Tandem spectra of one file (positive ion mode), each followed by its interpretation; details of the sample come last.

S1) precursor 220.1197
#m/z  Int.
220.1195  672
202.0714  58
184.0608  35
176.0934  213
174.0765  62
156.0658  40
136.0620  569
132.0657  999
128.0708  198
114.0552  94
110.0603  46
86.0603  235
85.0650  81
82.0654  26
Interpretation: Likely formula C10H13N5O ([M+H]+, ion C10H14N5O+). tR 3.9 min.

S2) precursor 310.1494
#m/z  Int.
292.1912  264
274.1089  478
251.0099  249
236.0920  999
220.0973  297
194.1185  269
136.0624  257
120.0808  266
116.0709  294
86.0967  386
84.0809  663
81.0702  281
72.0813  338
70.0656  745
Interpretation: Fragments with one fitting formula: 116.0709 C5H10NO2+, 86.0967 C5H12N+, 84.0809 C5H10N+, 81.0702 C6H9+, 72.0813 C4H10N+, 70.0656 C4H8N+. Commonly read as 86.0967 (leucine or isoleucine immonium), 84.0809 (lysine or pipecolate immonium), 70.0656 (proline immonium), though other structures fit. No confident formula. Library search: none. tR 7.4 min.

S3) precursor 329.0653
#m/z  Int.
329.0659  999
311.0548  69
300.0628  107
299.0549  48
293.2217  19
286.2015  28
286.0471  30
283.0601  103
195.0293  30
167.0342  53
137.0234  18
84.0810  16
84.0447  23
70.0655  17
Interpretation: Mass differences fit H2O to 311.0548, CH2O to 299.0549, CH2O2 to 283.0601. Fragments with one fitting formula: 84.0810 C5H10N+, 84.0447 C4H6NO+, 70.0655 C4H8N+. Commonly read as 84.0447 (glutamate or glutamine fragment), 70.0655 (proline immonium), though other structures fit. Candidate ion formulas, none certain: C9H17N2O9S+ (79% of fragment height); C11H14N4O6P+ (81% of fragment height). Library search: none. tR 7.9 min.

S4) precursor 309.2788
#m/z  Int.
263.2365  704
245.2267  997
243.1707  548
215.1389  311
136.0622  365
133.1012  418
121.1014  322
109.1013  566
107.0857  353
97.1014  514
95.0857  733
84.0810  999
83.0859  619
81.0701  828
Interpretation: Mass differences fit C2H6O to 263.2365. Fragments with one fitting formula: 109.1013 C8H13+, 107.0857 C8H11+, 97.1014 C7H13+, 95.0857 C7H11+, 84.0810 C5H10N+, 83.0859 C6H11+, 81.0701 C6H9+. Commonly read as 84.0810 (lysine or pipecolate immonium), though other structures fit. No confident formula. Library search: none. tR 6.5 min.

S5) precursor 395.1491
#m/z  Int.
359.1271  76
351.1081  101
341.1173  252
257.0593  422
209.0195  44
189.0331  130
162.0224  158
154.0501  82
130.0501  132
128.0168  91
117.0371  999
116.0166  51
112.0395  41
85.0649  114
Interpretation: Mass differences fit 3 H2O to 341.1173. Fragments with one fitting formula: 154.0501 C7H8NO3+, 130.0501 C5H8NO3+, 85.0649 C5H9O+. Candidate ion formulas, none certain: C15H27N2O8S+ (82% of fragment height). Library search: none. tR 6.0 min.

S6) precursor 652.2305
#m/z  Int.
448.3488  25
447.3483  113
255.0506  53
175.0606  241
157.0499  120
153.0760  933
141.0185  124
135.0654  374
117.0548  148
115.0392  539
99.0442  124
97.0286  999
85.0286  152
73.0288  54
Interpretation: Best ion formula, uncertain: C23H42NO20+. (p = 0.61). tR 3.3 min.
Peaks: 255.0506 = C11H11O7+; 175.0606 = C7H11O5+; 157.0499 = C7H9O4+; 153.0760 = C5H13O5+; 141.0185 = C6H5O4+; 135.0654 = C5H11O4+; 117.0548 = C5H9O3+; 115.0392 = C5H7O3+; 99.0442 = C5H7O2+; 97.0286 = C5H5O2+; 85.0286 = C4H5O2+; 73.0288 = C3H5O2+
Structure candidates for C23H38O20 [M+NH4]+, most likely first: 0.10 CC1OC(OC2C(CO)OC(O)C(OC3OC(C(=O)O)C(OC4OCC(O)C(O)C4O)C(O)C3O)C2O)C(O)C(O)C1O; 0.09 CC1OC(OC2C(O)C(CO)OC(OC3C(O)OC(C(=O)O)C(O)C3OC3OCC(O)C(O)C3O)C2O)C(O)C(O)C1O; 0.05 CC1OC(OC2C(CO)OC(OC3C(C(=O)O)OC(O)C(O)C3O)C(O)C2O)C(OC2OC(CO)C(O)C2O)C(O)C1O; 0.76 not listed

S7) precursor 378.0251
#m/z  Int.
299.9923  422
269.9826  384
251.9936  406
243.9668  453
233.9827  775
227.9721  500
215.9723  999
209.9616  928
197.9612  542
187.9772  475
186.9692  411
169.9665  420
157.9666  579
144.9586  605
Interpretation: Likely inorganic or metal-containing ion. (p = 0.80). tR 1.9 min.

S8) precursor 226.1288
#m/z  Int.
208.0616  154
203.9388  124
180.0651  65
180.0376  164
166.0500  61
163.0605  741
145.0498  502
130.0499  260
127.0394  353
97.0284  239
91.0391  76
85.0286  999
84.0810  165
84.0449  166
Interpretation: Best ion formula, uncertain: C8H20NO6+. This spectrum alone may not be enough to confirm it. (p = 0.84). tR 2.9 min.
Peaks: 163.0605 = C6H11O5+ loss of C2H9NO; 145.0498 = C6H9O4+ loss of C2H11NO2; 127.0394 = C6H7O3+ loss of C2H13NO3; 97.0284 = C5H5O2+ loss of C3H15NO4; 91.0391 = C3H7O3+ loss of C5H13NO3; 85.0286 = C4H5O2+ loss of C4H15NO4

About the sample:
Source given for the study: Solanum lycopersicum
Acquired on: Q Exactive
Study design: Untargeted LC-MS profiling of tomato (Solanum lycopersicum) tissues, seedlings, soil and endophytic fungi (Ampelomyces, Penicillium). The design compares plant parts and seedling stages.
Run details: extract: methanol-water (1:1); material: soil; method: Scherzo column, positive ESI, Q Exactive
Project: Tomato Endophyte Positive Mode
